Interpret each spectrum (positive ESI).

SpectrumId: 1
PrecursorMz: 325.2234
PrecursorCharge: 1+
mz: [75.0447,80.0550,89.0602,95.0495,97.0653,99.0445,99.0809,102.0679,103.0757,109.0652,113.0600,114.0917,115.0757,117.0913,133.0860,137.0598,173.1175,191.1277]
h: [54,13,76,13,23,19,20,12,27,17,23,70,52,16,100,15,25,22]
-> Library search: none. No confident formula. Fragments with one fitting formula: 117.0913 C6H13O2+, 115.0757 C6H11O2+, 114.0917 C6H12NO+, 113.0600 C6H9O2+, 109.0652 C7H9O+, 103.0757 C5H11O2+, 99.0809 C6H11O+, 99.0445 C5H7O2+, 97.0653 C6H9O+, 95.0495 C6H7O+, 89.0602 C4H9O2+, 75.0447 C3H7O2+. Often a marker: 89.0602 (polyethylene glycol unit); isomers are possible. Retention 166 s.

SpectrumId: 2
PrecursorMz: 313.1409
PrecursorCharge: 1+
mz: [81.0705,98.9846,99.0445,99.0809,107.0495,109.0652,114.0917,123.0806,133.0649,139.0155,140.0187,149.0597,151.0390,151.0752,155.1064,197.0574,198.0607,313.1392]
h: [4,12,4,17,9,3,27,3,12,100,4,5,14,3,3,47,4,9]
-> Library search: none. No confident formula. Fragments with one fitting formula: 114.0917 C6H12NO+, 107.0495 C7H7O+, 99.0809 C6H11O+. Retention 169 s.

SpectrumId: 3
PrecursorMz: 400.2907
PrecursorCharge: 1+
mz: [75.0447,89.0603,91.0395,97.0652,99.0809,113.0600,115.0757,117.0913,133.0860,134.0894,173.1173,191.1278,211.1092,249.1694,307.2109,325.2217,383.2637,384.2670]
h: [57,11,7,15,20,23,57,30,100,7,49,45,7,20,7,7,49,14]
label: ["C3H7O2+","C4H9O2+","C3H7O3+","C6H9O+","C6H11O+","C6H9O2+","C6H11O2+","C6H13O2+",null,null,"C9H17O3+","C9H19O4+",null,null,"C15H31O6+ loss of C3H11NO2","C15H33O7+ loss of C3H9NO","C18H39O8+ loss of NH3",null]
-> Likely formula C18H38O8 ([M+NH4]+, ion C18H42NO8+). Retention 169 s.

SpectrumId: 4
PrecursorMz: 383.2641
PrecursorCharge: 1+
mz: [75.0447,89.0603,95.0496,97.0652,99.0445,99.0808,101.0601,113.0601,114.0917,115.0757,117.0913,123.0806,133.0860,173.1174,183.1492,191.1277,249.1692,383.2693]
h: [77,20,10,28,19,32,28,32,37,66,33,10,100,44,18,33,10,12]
label: ["C3H7O2+","C4H9O2+","C6H7O+","C6H9O+","C5H7O2+","C6H11O+","C5H9O2+","C6H9O2+",null,"C6H11O2+","C6H13O2+","C8H11O+",null,"C9H17O3+",null,"C9H19O4+","C12H25O5+",null]
-> Likely formula C18H38O8 ([M+H]+, ion C18H39O8+). Retention 175 s.

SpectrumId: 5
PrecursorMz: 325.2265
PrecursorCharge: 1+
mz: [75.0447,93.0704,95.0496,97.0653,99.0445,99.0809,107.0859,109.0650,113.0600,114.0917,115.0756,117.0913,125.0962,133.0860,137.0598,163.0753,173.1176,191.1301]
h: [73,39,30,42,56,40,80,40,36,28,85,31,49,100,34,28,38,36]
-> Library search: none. No confident formula. Fragments with one fitting formula: 125.0962 C8H13O+, 117.0913 C6H13O2+, 115.0756 C6H11O2+, 114.0917 C6H12NO+, 113.0600 C6H9O2+, 109.0650 C7H9O+, 107.0859 C8H11+, 99.0809 C6H11O+, 99.0445 C5H7O2+, 97.0653 C6H9O+, 95.0496 C6H7O+, 93.0704 C7H9+, 75.0447 C3H7O2+. Retention 180 s.

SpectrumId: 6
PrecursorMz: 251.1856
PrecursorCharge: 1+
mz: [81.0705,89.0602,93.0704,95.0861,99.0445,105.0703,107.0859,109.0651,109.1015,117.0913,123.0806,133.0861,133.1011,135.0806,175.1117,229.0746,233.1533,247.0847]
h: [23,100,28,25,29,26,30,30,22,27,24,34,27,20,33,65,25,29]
label: ["C6H9+","C4H9O2+","C7H9+","C7H11+","C5H7O2+","C8H9+","C8H11+","C7H9O+","C8H13+","C6H13O2+","C8H11O+",null,null,"C9H11O+",null,null,null,null]
-> Tentatively Tetraethyleneglycol monobutyl ether, CCCCOCCOCCOCCOCCO or a related isomer (C12H26O5, [M+H]+). This scan alone may not settle the call. Retention 181 s.
Chance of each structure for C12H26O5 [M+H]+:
  Tetraethyleneglycol monobutyl ether, CCCCOCCOCCOCCOCCO 37%
  not listed 63%

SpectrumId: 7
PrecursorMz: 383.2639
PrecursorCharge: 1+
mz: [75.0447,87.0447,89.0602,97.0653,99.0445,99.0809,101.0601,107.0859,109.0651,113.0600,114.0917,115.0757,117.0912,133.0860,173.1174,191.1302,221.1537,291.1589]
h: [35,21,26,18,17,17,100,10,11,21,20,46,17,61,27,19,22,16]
label: ["C3H7O2+","C4H7O2+","C4H9O2+","C6H9O+","C5H7O2+","C6H11O+","C5H9O2+","C8H11+","C7H9O+","C6H9O2+",null,"C6H11O2+","C6H13O2+",null,"C9H17O3+",null,null,null]
-> Likely formula C18H38O8 ([M+H]+, ion C18H39O8+). This scan alone may not settle the call. Retention 181 s.

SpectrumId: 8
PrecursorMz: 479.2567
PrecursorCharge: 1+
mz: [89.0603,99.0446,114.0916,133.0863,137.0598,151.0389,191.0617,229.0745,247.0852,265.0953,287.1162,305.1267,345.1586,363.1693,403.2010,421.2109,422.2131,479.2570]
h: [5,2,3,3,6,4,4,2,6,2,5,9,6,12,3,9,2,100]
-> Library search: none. No confident formula. Fragments with one fitting formula: 114.0916 C6H12NO+, 99.0446 C5H7O2+, 89.0603 C4H9O2+. Often a marker: 89.0603 (polyethylene glycol unit); isomers are possible. Retention 182 s.

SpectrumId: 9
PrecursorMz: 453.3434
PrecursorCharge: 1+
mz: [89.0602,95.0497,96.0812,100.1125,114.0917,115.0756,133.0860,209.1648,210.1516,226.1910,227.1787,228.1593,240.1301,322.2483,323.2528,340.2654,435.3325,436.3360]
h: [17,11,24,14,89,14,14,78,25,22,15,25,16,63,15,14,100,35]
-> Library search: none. No confident formula. Neutral losses: H2O to 435.3325. Fragments with one fitting formula: 115.0756 C6H11O2+, 114.0917 C6H12NO+, 100.1125 C6H14N+, 96.0812 C6H10N+, 95.0497 C6H7O+, 89.0602 C4H9O2+. Often a marker: 89.0602 (polyethylene glycol unit); isomers are possible. Retention 184 s.

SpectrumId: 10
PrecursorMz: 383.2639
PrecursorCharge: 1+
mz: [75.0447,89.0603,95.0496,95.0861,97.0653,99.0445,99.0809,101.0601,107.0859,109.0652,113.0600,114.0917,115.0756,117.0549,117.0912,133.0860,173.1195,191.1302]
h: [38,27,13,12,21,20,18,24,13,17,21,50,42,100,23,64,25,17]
label: ["C3H7O2+","C4H9O2+","C6H7O+","C7H11+","C6H9O+","C5H7O2+","C6H11O+","C5H9O2+","C8H11+","C7H9O+","C6H9O2+",null,"C6H11O2+","C5H9O3+","C6H13O2+",null,null,null]
-> Best ion formula, uncertain: C18H39O8+. The call may need more than this one scan. Retention 186 s.

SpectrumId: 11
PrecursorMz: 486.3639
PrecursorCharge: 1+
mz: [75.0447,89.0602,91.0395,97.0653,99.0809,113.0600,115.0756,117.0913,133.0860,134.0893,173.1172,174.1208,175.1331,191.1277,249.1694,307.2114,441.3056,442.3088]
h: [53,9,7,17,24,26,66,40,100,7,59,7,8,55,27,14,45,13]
label: ["C3H7O2+","C4H9O2+","C3H7O3+","C6H9O+","C6H11O+","C6H9O2+","C6H11O2+","C6H13O2+",null,null,"C9H17O3+",null,"C9H19O3+","C9H19O4+","C12H25O5+",null,"C21H45O9+ loss of C2H7N",null]
-> Best ion formula, uncertain: C23H52NO9+. Retention 187 s.

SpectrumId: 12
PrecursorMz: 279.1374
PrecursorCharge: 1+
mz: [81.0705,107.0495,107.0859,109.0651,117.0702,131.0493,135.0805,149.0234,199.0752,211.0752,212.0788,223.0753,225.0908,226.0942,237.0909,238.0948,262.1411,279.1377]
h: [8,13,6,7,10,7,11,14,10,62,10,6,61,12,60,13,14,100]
label: ["C6H9+","C7H7O+","C8H11+","C7H9O+","C9H9+","C9H7O+","C9H11O+",null,"C13H11O2+ loss of C6H8","C14H11O2+ loss of C5H8",null,"C15H11O2+ loss of C4H8","C15H13O2+ loss of C4H6",null,"C16H13O2+ loss of C3H6",null,null,"C19H19O2+ (precursor)"]
-> Tentatively Oc1ccc2cc1Oc1ccc(cc1)CCC=CC=CC2 or a related isomer (C19H18O2, [M+H]+). Retention 187 s.
Chance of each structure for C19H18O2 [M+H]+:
  Oc1ccc2cc1Oc1ccc(cc1)CCC=CC=CC2 41%
  Oc1ccc2cc1-c1cc(ccc1O)CCC=CC=CC2 3%
  not listed 56%

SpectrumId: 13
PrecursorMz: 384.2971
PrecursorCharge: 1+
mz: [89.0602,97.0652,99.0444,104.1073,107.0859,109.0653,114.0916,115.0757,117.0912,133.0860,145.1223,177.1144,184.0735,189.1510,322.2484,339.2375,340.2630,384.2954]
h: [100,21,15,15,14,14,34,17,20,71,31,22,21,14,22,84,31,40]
label: ["C4H9O2+","C6H9O+","C5H7O2+",null,"C8H11+","C7H9O+",null,"C6H11O2+","C6H13O2+",null,"C8H17O2+","C11H15NO+•",null,"C13H19N+•",null,"C16H35O7+ loss of C2H7N",null,"C18H42NO7+ (precursor)"]
-> Best ion formula, uncertain: C18H42NO7+. This scan alone may not settle the call. Retention 189 s.

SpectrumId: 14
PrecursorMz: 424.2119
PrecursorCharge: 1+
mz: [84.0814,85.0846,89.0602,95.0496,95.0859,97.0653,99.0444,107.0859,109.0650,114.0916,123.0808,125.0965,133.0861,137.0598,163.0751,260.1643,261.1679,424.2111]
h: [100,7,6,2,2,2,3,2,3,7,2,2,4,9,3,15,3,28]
label: ["C5H10N+",null,null,null,null,null,null,null,null,"C6H12NO+",null,null,null,"C8H9O2+",null,"C16H22NO2+",null,"C25H30NO5+ (precursor)"]
-> Tentatively COc1ccc(C2CC(OC(=O)C=Cc3ccc(O)cc3)CC3CCCCN32)cc1O or a related isomer (C25H29NO5, [M+H]+). Retention 190 s.
Chance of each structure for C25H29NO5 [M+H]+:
  COc1ccc(C2CC(OC(=O)C=Cc3ccc(O)cc3)CC3CCCCN32)cc1O 32%
  not listed 68%

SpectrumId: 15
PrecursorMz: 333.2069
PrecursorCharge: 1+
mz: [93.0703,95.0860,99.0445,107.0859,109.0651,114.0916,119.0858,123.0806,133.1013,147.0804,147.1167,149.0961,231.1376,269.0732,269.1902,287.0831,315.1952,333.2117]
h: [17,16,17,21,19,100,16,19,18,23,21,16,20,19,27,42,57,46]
label: ["C7H9+","C7H11+","C5H7O2+","C8H11+","C7H9O+",null,"C9H11+","C8H11O+",null,"C10H11O+","C11H15+","C10H13O+","C15H19O2+",null,"C19H25O+ loss of CH2O2 + H2O",null,"C20H27O3+ loss of H2O",null]
-> Likely formula C20H28O4 ([M+H]+, ion C20H29O4+). Retention 192 s.

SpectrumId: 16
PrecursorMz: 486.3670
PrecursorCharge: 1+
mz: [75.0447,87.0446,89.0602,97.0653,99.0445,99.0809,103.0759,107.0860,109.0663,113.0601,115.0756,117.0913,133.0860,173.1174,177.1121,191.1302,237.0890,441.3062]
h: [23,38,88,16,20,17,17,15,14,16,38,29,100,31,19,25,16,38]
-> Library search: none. No confident formula. Fragments with one fitting formula: 173.1174 C9H17O3+, 117.0913 C6H13O2+, 115.0756 C6H11O2+, 113.0601 C6H9O2+, 107.0860 C8H11+, 103.0759 C5H11O2+, 99.0809 C6H11O+, 99.0445 C5H7O2+, 97.0653 C6H9O+, 89.0602 C4H9O2+, 87.0446 C4H7O2+, 75.0447 C3H7O2+. Often a marker: 89.0602 (polyethylene glycol unit); isomers are possible. Retention 193 s.

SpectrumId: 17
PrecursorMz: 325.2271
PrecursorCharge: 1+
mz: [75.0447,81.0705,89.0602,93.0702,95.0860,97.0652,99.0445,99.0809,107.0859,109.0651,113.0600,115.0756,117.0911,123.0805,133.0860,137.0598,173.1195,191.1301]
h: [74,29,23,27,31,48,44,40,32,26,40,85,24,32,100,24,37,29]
label: [null,"C6H9+",null,"C7H9+","C7H11+","C6H9O+",null,"C6H11O+","C8H11+","C7H9O+",null,null,null,"C8H11O+",null,null,"C12H15N+•","C12H17NO+•"]
-> Composition C21H29N2O+; not identified further. This scan alone may not settle the call. Retention 194 s.

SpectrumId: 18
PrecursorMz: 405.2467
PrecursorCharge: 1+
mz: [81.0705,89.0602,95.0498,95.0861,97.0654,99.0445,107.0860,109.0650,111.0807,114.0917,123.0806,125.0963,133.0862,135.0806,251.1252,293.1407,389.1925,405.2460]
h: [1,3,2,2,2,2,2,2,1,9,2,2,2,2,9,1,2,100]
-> Composition C18H38NaO8+; not identified further. Another ion of the same compound would help confirm this. Retention 198 s.

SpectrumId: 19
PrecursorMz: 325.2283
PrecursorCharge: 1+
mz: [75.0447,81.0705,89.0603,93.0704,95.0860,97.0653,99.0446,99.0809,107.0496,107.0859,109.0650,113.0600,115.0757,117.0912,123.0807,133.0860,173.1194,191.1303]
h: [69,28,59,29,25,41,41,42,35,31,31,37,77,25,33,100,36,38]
label: [null,"C6H9+",null,"C7H9+","C7H11+","C6H9O+",null,"C6H11O+","C7H7O+","C8H11+","C7H9O+",null,null,null,"C8H11O+",null,"C12H15N+•","C12H17NO+•"]
-> Best ion formula, uncertain: C21H29N2O+. This scan alone may not settle the call. Retention 199 s.

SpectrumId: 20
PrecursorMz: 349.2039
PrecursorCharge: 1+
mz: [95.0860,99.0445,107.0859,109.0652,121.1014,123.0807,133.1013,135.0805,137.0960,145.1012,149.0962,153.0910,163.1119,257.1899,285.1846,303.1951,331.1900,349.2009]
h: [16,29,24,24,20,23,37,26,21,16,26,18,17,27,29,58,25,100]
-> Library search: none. No confident formula. Fragments with one fitting formula: 163.1119 C11H15O+, 149.0962 C10H13O+, 145.1012 C11H13+, 137.0960 C9H13O+, 135.0805 C9H11O+, 123.0807 C8H11O+, 121.1014 C9H13+, 109.0652 C7H9O+, 107.0859 C8H11+, 99.0445 C5H7O2+, 95.0860 C7H11+. Retention 200 s.

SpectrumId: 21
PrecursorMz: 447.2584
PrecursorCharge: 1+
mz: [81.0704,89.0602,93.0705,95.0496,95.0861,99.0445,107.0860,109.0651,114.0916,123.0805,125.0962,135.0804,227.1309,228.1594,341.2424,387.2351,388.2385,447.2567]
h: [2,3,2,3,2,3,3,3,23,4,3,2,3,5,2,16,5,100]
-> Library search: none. No confident formula. Fragments with one fitting formula: 135.0804 C9H11O+, 125.0962 C8H13O+, 123.0805 C8H11O+, 114.0916 C6H12NO+, 109.0651 C7H9O+, 107.0860 C8H11+, 99.0445 C5H7O2+, 95.0861 C7H11+, 95.0496 C6H7O+, 93.0705 C7H9+, 89.0602 C4H9O2+, 81.0704 C6H9+. Retention 200 s.

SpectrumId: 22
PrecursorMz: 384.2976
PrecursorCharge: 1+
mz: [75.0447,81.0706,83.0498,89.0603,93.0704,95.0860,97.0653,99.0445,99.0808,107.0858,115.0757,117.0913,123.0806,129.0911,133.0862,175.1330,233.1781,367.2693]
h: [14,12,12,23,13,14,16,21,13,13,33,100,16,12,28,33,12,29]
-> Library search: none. No confident formula. Fragments with one fitting formula: 129.0911 C7H13O2+, 123.0806 C8H11O+, 117.0913 C6H13O2+, 115.0757 C6H11O2+, 107.0858 C8H11+, 99.0808 C6H11O+, 99.0445 C5H7O2+, 97.0653 C6H9O+, 95.0860 C7H11+, 93.0704 C7H9+, 89.0603 C4H9O2+, 83.0498 C5H7O+, 81.0706 C6H9+, 75.0447 C3H7O2+. Often a marker: 89.0603 (polyethylene glycol unit); isomers are possible. Retention 201 s.

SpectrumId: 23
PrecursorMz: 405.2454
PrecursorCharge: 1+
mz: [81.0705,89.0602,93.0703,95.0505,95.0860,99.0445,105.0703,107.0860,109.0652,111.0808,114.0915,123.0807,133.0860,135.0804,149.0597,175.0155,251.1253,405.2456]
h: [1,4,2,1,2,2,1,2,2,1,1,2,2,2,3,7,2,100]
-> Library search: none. No confident formula. Fragments with one fitting formula: 135.0804 C9H11O+, 123.0807 C8H11O+, 114.0915 C6H12NO+, 111.0808 C7H11O+, 109.0652 C7H9O+, 107.0860 C8H11+, 105.0703 C8H9+, 99.0445 C5H7O2+, 95.0860 C7H11+, 93.0703 C7H9+, 89.0602 C4H9O2+, 81.0705 C6H9+. Often a marker: 89.0602 (polyethylene glycol unit); isomers are possible. Retention 204 s.

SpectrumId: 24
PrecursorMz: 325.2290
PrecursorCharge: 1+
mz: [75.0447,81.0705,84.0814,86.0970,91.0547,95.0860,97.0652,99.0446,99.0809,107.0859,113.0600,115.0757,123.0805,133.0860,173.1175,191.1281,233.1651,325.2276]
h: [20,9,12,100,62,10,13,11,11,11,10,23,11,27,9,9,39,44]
label: [null,"C6H9+","C5H10N+","C5H12N+","C7H7+ benzyl/tropylium","C7H11+","C6H9O+",null,"C6H11O+","C8H11+ (piece *c1c(C)cccc1C)",null,null,"C8H11O+",null,null,null,"C14H21N2O+ loss of C7H8","C21H29N2O+ (precursor)"]
-> Likely Denatonium, CC[N+](CC)(CC(=O)Nc1c(C)cccc1C)Cc1ccccc1 (C21H29N2O, [M]+). Retention 205 s.
Chance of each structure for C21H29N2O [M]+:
  Denatonium, CC[N+](CC)(CC(=O)Nc1c(C)cccc1C)Cc1ccccc1 79%
  not listed 21%

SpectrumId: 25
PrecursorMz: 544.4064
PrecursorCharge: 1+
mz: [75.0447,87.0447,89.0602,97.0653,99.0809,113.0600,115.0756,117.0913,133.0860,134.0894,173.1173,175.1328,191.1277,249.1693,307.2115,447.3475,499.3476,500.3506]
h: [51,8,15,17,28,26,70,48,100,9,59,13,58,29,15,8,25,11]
label: ["C3H7O2+","C4H7O2+","C4H9O2+","C6H9O+","C6H11O+","C6H9O2+","C6H11O2+","C6H13O2+",null,null,"C9H17O3+","C9H19O3+","C9H19O4+","C12H25O5+",null,null,"C24H51O10+ loss of C2H7N",null]
-> Likely formula C26H54O10 ([M+NH4]+, ion C26H58NO10+). Retention 206 s.

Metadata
Listed for the study as a whole: Homo sapiens, environmental samples
MS platform: Orbitrap (Q-Exactive)
Preparation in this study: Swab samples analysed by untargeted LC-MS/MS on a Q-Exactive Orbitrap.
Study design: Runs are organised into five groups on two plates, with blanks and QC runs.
Material: swab
